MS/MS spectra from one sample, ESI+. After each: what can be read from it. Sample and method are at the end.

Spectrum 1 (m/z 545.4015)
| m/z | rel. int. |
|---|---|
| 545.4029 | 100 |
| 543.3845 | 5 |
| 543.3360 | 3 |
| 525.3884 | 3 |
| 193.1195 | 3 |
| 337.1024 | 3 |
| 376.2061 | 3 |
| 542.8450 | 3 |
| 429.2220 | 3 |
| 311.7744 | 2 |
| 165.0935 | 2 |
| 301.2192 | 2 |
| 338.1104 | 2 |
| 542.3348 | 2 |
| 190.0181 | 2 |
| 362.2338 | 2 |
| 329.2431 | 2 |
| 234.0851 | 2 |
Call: Ion formula probably C28H58NaO8+. This ion alone may not settle the call. Retention 7.2 min.

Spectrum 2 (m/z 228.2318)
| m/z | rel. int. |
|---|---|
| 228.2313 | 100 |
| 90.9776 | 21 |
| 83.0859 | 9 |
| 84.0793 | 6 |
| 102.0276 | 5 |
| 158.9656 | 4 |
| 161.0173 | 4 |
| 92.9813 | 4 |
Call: Ion formula C14H30NO+; adduct and structure open. This scan alone may not settle the call. Retention 7.2 min.

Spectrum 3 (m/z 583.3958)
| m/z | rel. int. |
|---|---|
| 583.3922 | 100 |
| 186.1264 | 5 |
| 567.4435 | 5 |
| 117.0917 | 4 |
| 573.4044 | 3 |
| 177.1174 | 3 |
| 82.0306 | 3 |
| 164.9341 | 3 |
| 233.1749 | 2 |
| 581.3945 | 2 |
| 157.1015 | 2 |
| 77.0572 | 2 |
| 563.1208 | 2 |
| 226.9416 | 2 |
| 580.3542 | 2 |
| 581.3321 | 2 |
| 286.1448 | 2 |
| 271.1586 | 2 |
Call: Ion formula probably C34H56NaO6+. This ion alone may not settle the call. Retention 7.2 min.

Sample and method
Organism or sample type: Homo sapiens
MS platform: maXis
Study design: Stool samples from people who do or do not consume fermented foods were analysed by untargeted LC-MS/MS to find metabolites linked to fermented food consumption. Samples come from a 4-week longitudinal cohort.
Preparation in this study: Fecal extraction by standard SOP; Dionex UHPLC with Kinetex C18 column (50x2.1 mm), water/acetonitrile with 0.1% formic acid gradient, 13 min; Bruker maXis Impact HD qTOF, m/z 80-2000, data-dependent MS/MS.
Material: feces
Dataset: Danone fermentation study
Repository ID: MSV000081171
